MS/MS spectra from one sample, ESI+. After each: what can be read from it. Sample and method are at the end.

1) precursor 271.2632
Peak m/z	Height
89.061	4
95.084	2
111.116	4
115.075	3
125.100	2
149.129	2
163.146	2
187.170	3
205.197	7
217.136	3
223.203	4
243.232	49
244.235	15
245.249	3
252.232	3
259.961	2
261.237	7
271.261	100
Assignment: C17H35O2+; most likely C17H34O2 as [M+H]+. No structure assigned. Class: Fatty Acyls. (p = 0.93). Retention 8.5 min.
Assigned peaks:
- 271.261 = precursor
- 245.249 = C15H33O2+ loss of C2H2
- 243.232 = C15H31O2+ loss of C2H4
- 205.197 = C15H25+ loss of C2H10O2
- 187.170 = C11H23O2+ loss of C6H12
- 115.075 = C6H11O2+ loss of C11H24
- 111.116 = C8H15+ loss of C9H20O2
Possible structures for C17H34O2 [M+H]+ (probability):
- Ethyl pentadecanoate, CCCCCCCCCCCCCCC(=O)OCC: 0.30
- other: 0.70

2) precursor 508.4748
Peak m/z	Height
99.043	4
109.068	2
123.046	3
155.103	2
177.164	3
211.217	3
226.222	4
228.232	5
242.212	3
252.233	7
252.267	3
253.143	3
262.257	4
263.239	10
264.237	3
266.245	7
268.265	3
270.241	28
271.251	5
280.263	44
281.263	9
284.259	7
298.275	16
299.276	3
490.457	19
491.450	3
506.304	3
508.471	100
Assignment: Tentatively the lipid Cer 32:2;O2 (C32H61NO3, [M+H]+). A better scan would help confirm this. (p = 0.69). Retention 8.5 min.
Assigned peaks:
- 508.471 = precursor
- 298.275 = C18H36NO2+
- 284.259 = C17H34NO2+
- 280.263 = C18H34NO+
- 270.241 = C16H32NO2+
- 268.265 = C17H34NO+
- 263.239 = C18H31O+
- 252.267 = C17H34N+
- 252.233 = C16H30NO+
- 242.212 = C14H28NO2+
- 228.232 = C14H30NO+
- 177.164 = C13H21+
- 99.043 = C5H7O2+

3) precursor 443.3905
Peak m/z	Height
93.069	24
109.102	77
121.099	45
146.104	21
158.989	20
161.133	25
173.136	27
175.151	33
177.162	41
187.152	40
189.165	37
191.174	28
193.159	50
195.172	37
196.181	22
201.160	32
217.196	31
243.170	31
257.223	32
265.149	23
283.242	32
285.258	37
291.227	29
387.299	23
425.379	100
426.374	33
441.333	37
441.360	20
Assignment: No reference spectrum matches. Ranked ion formulas (unconfirmed): C30H51O2+, score 0.52; C27H55O2S+, score 0.11. Under C30H51O2+: peaks explained: 425.379 C30H49O+, 285.258 C21H33+, 283.242 C21H31+, 217.196 C16H25+, 193.159 C13H21O+, 189.165 C14H21+, 161.133 C12H17+, 109.102 C8H13+, 93.069 C7H9+. Losses from the precursor: H2O to 425.379. Retention 8.5 min.

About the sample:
Sample origin: Homo sapiens
Mass spectrometer: maXis
Preparation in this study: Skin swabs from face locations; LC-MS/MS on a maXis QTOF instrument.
Sample: time: day 14, 4 hours after use; material: facial skin swab; treatment: Colgate facial cleanser
Project: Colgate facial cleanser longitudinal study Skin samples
Tags: Facial cleanser, skin, temporal
MassIVE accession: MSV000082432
